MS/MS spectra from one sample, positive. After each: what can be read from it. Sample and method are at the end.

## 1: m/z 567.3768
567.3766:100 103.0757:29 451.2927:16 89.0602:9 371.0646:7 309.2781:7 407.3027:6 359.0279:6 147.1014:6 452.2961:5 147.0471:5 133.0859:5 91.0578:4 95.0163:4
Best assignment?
Best ion formula, uncertain: C32H52N2NaO5+. This ion alone may not settle the call. It comes off at 476 s.
Annotated peaks: 103.0757 C5H11O2+; 147.1014 C7H15O3+; 451.2927 C26H40N2NaO3+ (C6H12O2 lost); 567.3766 precursor

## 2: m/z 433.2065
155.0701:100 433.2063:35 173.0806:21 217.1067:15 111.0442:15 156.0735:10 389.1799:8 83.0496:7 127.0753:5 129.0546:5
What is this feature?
Tentatively 1,4,7,14,17,20-hexaoxacyclohexacosane-8,13,21,26-tetrone, O=C1CCCCC(=O)OCCOCCOC(=O)CCCCC(=O)OCCOCCO1 (C20H32O10, [M+H]+). It comes off at 477 s.
Annotated peaks: 83.0496 C5H7O+; 111.0442 C6H7O2+; 127.0753 C7H11O2+; 129.0546 C6H9O3+; 217.1067 C10H17O5+; 389.1799 C18H29O9+ (C2H4O lost); 433.2063 precursor
Ranked candidates for C20H32O10 [M+H]+: 0.67 1,4,7,14,17,20-hexaoxacyclohexacosane-8,13,21,26-tetrone, O=C1CCCCC(=O)OCCOCCOC(=O)CCCCC(=O)OCCOCCO1; 0.33 none of these

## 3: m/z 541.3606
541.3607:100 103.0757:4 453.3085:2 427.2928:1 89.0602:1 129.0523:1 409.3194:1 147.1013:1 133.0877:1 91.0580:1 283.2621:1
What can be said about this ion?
Losses from the precursor: C5H8O4 to 409.3194. By mass alone: 89.0602 C4H9O2+. Commonly read as 89.0602 (polyethylene glycol unit), though other structures fit. No confident formula. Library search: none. It comes off at 479 s.

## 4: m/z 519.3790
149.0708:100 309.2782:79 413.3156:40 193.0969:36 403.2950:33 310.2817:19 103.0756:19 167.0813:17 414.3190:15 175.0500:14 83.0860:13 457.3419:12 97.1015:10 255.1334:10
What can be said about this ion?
By mass alone: 97.1015 C7H13+, 83.0860 C6H11+. Ranked ion formulas (unconfirmed): C30H51N2O5+ (92% of fragment height). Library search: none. It comes off at 480 s.

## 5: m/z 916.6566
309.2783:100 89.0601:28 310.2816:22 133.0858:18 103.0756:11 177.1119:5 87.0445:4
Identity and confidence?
[M+NH4]+ of C46H90O16; probably CCCCCCCCC=CCCCCCCCC(=O)OCCOCCOCCOCCOCCOCCOCCOCCOCCOCCOCCOCCOCCOCCO or a near isomer. It comes off at 480 s.
Annotated peaks: 87.0445 C4H7O2+; 89.0601 C4H9O2+; 103.0756 C5H11O2+; 133.0858 C6H13O3+; 177.1119 C8H17O4+; 309.2783 C20H37O2+
Ranked candidates for C46H90O16 [M+NH4]+: 0.73 CCCCCCCCC=CCCCCCCCC(=O)OCCOCCOCCOCCOCCOCCOCCOCCOCCOCCOCCOCCOCCOCCO; 0.27 none of these

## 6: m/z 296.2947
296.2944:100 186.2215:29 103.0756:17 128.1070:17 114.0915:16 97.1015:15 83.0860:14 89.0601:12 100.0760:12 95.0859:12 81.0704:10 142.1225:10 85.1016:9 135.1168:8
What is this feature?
Ion C19H38NO+, likely [M+H]+ of C19H37NO; structure open. It comes off at 482 s.
Annotated peaks: 81.0704 C6H9+; 83.0860 C6H11+; 85.1016 C6H13+; 95.0859 C7H11+; 97.1015 C7H13+ (C12H25NO lost); 100.0760 C5H10NO+ (C14H28 lost); 114.0915 C6H12NO+ (C13H26 lost); 128.1070 C7H14NO+ (C12H24 lost); 135.1168 C10H15+ (C9H23NO lost); 142.1225 C8H16NO+ (C11H22 lost); 186.2215 C12H28N+ (C7H10O lost); 296.2944 precursor

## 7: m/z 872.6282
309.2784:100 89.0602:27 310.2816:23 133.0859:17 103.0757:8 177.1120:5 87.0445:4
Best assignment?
Ion C44H90NO15+, likely [M+NH4]+ of C44H86O15; structure open. It comes off at 483 s.
Annotated peaks: 87.0445 C4H7O2+; 89.0602 C4H9O2+; 103.0757 C5H11O2+; 133.0859 C6H13O3+; 177.1120 C8H17O4+; 309.2784 C20H37O2+
Ranked candidates for C44H86O15 [M+NH4]+: 0.21 CCCCCCCCC=CCCCCCCCC(=O)OCCOCCOCCOCCOCCOCCOCCOCCOCCOCCOCCOCCOCCO (in silico); 0.79 none of these

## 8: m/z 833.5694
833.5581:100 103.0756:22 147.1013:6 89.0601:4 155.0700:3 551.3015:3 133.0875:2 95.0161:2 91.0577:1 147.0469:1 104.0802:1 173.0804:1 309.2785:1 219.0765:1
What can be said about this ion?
[M+Na]+ of C42H82O14; a weak lead is CCCCCCCCC=CCCCCCCCC(=O)OCCOCCOCCOCCOCCOCCOCCOCCOCCOCCOCCOCCO or something close to it. This ion alone may not settle the call. It comes off at 486 s.
Annotated peaks: 89.0601 C4H9O2+; 103.0756 C5H11O2+; 133.0875 C6H13O3+; 147.1013 C7H15O3+; 833.5581 precursor

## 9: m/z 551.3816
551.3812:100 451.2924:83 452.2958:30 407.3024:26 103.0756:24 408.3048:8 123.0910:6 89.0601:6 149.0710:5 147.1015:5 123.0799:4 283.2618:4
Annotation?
Best ion formula, uncertain: C32H52N2NaO4+. This ion alone may not settle the call. It comes off at 486 s.
Annotated peaks: 103.0756 C5H11O2+; 147.1015 C7H15O3+; 149.0710 C8H9N2O+; 283.2618 C18H35O2+; 451.2924 C26H40N2NaO3+ (C6H12O lost); 551.3812 precursor

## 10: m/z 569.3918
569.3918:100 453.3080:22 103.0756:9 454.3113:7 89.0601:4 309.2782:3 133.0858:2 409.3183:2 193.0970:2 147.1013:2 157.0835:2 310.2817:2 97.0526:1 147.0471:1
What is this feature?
Best ion formula, uncertain: C32H54N2NaO5+. This ion alone may not settle the call. It comes off at 487 s.
Annotated peaks: 103.0756 C5H11O2+; 147.1013 C7H15O3+; 157.0835 C6H14NaO3+; 453.3080 C26H42N2NaO3+ (C6H12O2 lost); 569.3918 precursor

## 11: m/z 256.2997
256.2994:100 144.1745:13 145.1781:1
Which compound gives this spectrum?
Ion formula C17H38N+; adduct and structure open. It comes off at 487 s.
Annotated peaks: 144.1745 C9H22N+ (C8H16 lost); 256.2994 precursor

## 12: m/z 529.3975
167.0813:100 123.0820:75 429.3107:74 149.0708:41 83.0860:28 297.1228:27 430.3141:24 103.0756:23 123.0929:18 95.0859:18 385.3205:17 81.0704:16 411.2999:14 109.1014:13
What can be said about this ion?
Best ion formula, uncertain: C32H53N2O4+. It comes off at 489 s.
Annotated peaks: 81.0704 C6H9+; 83.0860 C6H11+; 95.0859 C7H11+; 103.0756 C5H11O2+; 109.1014 C8H13+; 123.0820 C8H11O+; 123.0929 C7H11N2+; 149.0708 C8H9N2O+; 167.0813 C8H11N2O2+; 385.3205 C25H41N2O+ (C7H12O3 lost); 411.2999 C26H39N2O2+ (C6H14O2 lost); 429.3107 C26H41N2O3+ (C6H12O lost)

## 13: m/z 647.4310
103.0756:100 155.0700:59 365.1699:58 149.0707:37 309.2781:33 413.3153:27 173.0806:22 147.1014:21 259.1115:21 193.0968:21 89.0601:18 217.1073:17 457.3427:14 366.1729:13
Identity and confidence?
By mass alone: 89.0601 C4H9O2+. Commonly read as 89.0601 (polyethylene glycol unit), though other structures fit. No confident formula. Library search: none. It comes off at 490 s.

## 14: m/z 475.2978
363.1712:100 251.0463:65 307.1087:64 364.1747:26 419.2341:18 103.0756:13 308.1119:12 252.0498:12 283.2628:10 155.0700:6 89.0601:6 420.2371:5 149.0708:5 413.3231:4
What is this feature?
Ion C28H44O4P+, likely [M+H]+ of C28H43O4P; structure open. It comes off at 490 s.
Annotated peaks: 251.0463 C12H12O4P+; 307.1087 C16H20O4P+ (C12H24 lost); 363.1712 C20H28O4P+ (C8H16 lost); 419.2341 C24H36O4P+ (C4H8 lost)
Ranked candidates for C28H43O4P [M+H]+: 0.30 bis(2,4-ditert-butylphenyl) hydrogen phosphate, CC(C)(C)c1ccc(OP(=O)(O)Oc2ccc(C(C)(C)C)cc2C(C)(C)C)c(C(C)(C)C)c1; 0.07 bis(2,6-ditert-butylphenyl) hydrogen phosphate, CC(C)(C)c1cccc(C(C)(C)C)c1OP(=O)(O)Oc1c(C(C)(C)C)cccc1C(C)(C)C; 0.04 CC(C)(C)CC(C)(C)c1ccc(OP(=O)(O)Oc2ccc(C(C)(C)CC(C)(C)C)cc2)cc1; 0.03 bis(3,5-ditert-butylphenyl) hydrogen phosphate, CC(C)(C)c1cc(OP(=O)(O)Oc2cc(C(C)(C)C)cc(C(C)(C)C)c2)cc(C(C)(C)C)c1; 0.56 none of these

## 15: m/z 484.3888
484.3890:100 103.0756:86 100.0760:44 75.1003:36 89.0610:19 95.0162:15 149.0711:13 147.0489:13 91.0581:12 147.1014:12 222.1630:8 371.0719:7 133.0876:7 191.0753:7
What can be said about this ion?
By mass alone: 89.0610 C4H9O2+. Commonly read as 89.0610 (polyethylene glycol unit), though other structures fit. No confident formula. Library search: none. It comes off at 490 s.

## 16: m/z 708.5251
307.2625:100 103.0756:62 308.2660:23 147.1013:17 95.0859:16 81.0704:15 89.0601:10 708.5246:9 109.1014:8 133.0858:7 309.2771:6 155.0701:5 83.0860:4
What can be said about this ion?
Ion C37H74NO11+, likely [M+NH4]+ of C37H70O11; structure open. It comes off at 491 s.
Annotated peaks: 81.0704 C6H9+; 83.0860 C6H11+; 95.0859 C7H11+; 103.0756 C5H11O2+; 109.1014 C8H13+; 147.1013 C7H15O3+; 307.2625 C20H35O2+; 309.2771 C20H37O2+; 708.5246 precursor
Ranked candidates for C37H70O11 [M+NH4]+: 0.14 CCCCCC=CCC=CCCCCCCCC(=O)OCCOCCOCCOCCOCCOCCOCCOCCOCCOC (in silico); 0.86 none of these

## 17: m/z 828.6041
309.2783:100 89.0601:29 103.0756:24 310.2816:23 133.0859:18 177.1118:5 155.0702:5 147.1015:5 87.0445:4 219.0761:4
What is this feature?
[M+NH4]+ of C42H82O14; a weak lead is CCCCCCCCC=CCCCCCCCC(=O)OCCOCCOCCOCCOCCOCCOCCOCCOCCOCCOCCOCCO or something close to it. It comes off at 491 s.
Annotated peaks: 87.0445 C4H7O2+; 89.0601 C4H9O2+; 103.0756 C5H11O2+; 133.0859 C6H13O3+; 147.1015 C7H15O3+; 177.1118 C8H17O4+; 309.2783 C20H37O2+
Ranked candidates for C42H82O14 [M+NH4]+: 0.66 CCCCCCCCC=CCCCCCCCC(=O)OCCOCCOCCOCCOCCOCCOCCOCCOCCOCCOCCOCCO; 0.34 none of these

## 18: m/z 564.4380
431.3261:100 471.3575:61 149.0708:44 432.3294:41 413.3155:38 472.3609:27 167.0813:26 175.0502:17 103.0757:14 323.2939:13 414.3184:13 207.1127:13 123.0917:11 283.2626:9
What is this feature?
Best ion formula, uncertain: C32H58N3O5+. This ion alone may not settle the call. It comes off at 492 s.
Annotated peaks: 103.0757 C5H11O2+; 123.0917 C7H11N2+; 149.0708 C8H9N2O+; 167.0813 C8H11N2O2+; 175.0502 C9H7N2O2+; 207.1127 C11H15N2O2+; 283.2626 C18H35O2+; 323.2939 C21H39O2+; 431.3261 C26H43N2O3+ (C6H15NO2 lost); 471.3575 C29H47N2O3+ (C3H11NO2 lost)

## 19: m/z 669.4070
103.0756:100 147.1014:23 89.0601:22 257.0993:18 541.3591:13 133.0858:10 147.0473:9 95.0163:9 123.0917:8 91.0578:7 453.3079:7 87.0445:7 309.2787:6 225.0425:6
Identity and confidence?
By mass alone: 89.0601 C4H9O2+, 87.0445 C4H7O2+. Commonly read as 89.0601 (polyethylene glycol unit), though other structures fit. No confident formula. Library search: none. It comes off at 492 s.

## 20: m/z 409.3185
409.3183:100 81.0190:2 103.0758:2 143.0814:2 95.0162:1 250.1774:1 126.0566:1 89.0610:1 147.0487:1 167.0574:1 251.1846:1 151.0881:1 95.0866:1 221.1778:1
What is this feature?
Ion formula C25H42N2NaO+; adduct and structure open. This ion alone may not settle the call. It comes off at 492 s.

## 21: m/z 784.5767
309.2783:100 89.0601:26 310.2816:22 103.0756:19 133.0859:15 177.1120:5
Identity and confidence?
Ion C40H82NO13+, likely [M+NH4]+ of C40H78O13; structure open. It comes off at 493 s.
Annotated peaks: 89.0601 C4H9O2+; 103.0756 C5H11O2+; 133.0859 C6H13O3+; 177.1120 C8H17O4+; 309.2783 C20H37O2+
Ranked candidates for C40H78O13 [M+NH4]+: 0.11 CCCCCCCCC=CCCCCCCCC(=O)OCCOCCOCCOCCOCCOCCOCCOCCOCCOCCOCCO (in silico); 0.89 none of these

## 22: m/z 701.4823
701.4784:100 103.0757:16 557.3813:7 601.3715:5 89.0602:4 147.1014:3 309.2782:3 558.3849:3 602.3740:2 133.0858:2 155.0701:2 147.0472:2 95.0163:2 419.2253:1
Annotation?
Ion C36H70NaO11+, likely [M+Na]+ of C36H70O11; structure open. This ion alone may not settle the call. It comes off at 493 s.
Annotated peaks: 89.0602 C4H9O2+; 103.0757 C5H11O2+; 133.0858 C6H13O3+; 147.1014 C7H15O3+; 701.4784 precursor

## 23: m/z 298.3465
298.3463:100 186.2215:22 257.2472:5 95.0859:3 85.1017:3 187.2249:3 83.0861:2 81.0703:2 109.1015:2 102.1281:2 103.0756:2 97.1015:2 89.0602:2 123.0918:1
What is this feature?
Best ion formula, uncertain: C20H44N+. It comes off at 493 s.
Annotated peaks: 83.0861 C6H11+; 85.1017 C6H13+; 97.1015 C7H13+; 102.1281 C6H16N+ (C14H28 lost); 186.2215 C12H28N+ (C8H16 lost); 298.3463 precursor

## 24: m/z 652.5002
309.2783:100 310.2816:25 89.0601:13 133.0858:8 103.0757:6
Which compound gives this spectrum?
[M+NH4]+ of C34H66O10; a weak lead is CCCCCCCCC=CCCCCCCCC(=O)OCCOCCOCCOCCOCCOCCOCCOCCO or something close to it. It comes off at 494 s.
Annotated peaks: 103.0757 C5H11O2+; 309.2783 C20H37O2+
Ranked candidates for C34H66O10 [M+NH4]+: 0.59 CCCCCCCCC=CCCCCCCCC(=O)OCCOCCOCCOCCOCCOCCOCCOCCO; 0.41 none of these

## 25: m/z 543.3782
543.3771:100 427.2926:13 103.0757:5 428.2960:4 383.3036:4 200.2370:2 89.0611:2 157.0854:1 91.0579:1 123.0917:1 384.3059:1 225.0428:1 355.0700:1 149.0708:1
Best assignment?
Best ion formula, uncertain: C30H52N2NaO5+. This ion alone may not settle the call. It comes off at 494 s.
Annotated peaks: 103.0757 C5H11O2+; 123.0917 C7H11N2+; 200.2370 C13H30N+; 427.2926 C24H40N2NaO3+ (C6H12O2 lost); 543.3771 precursor

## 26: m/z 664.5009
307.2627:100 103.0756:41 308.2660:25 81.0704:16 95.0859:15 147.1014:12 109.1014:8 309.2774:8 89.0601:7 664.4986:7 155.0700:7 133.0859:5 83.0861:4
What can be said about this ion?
Best ion formula, uncertain: C35H70NO10+. It comes off at 495 s.
Annotated peaks: 81.0704 C6H9+; 83.0861 C6H11+; 95.0859 C7H11+; 103.0756 C5H11O2+; 109.1014 C8H13+; 147.1014 C7H15O3+; 307.2627 C20H35O2+; 309.2774 C20H37O2+; 664.4986 precursor
Ranked candidates for C35H66O10 [M+NH4]+: 0.14 CCCCCC=CCC=CCCCCCCCC(=O)OCCOCCOCCOCCOCCOCCOCCOCCOC (in silico); 0.86 none of these

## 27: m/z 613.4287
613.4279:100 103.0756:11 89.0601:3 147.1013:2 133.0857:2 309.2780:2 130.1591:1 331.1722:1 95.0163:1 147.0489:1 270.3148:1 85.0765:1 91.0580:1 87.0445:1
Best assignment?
Ion C32H62NaO9+, likely [M+Na]+ of C32H62O9; structure open. It comes off at 496 s.
Annotated peaks: 87.0445 C4H7O2+; 103.0756 C5H11O2+; 147.1013 C7H15O3+; 613.4279 precursor

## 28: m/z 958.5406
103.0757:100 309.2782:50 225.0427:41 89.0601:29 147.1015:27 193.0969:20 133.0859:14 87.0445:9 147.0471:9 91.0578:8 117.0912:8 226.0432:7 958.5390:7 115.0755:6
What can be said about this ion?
By mass alone: 89.0601 C4H9O2+, 87.0445 C4H7O2+. Commonly read as 89.0601 (polyethylene glycol unit), though other structures fit. No confident formula. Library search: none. It comes off at 496 s.

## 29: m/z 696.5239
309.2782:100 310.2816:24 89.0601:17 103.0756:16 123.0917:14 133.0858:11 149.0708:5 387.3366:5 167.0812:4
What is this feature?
[M+NH4]+ of C36H70O11; a weak lead is CCCCCCCCC=CCCCCCCCC(=O)OCCOCCOCCOCCOCCOCCOCCOCCOCCO or something close to it. It comes off at 497 s.
Annotated peaks: 89.0601 C4H9O2+; 103.0756 C5H11O2+; 133.0858 C6H13O3+; 309.2782 C20H37O2+
Ranked candidates for C36H70O11 [M+NH4]+: 0.62 CCCCCCCCC=CCCCCCCCC(=O)OCCOCCOCCOCCOCCOCCOCCOCCOCCO; 0.38 none of these

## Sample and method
Organism: Homo sapiens
Acquired on: Q Exactive
Study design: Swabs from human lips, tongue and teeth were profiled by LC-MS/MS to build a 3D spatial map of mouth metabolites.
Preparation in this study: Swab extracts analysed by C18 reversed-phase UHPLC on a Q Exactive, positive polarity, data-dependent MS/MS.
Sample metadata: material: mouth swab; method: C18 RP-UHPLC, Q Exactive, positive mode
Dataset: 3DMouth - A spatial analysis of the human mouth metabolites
Tags: Human, Swab, Mouth, Teeth
Accession: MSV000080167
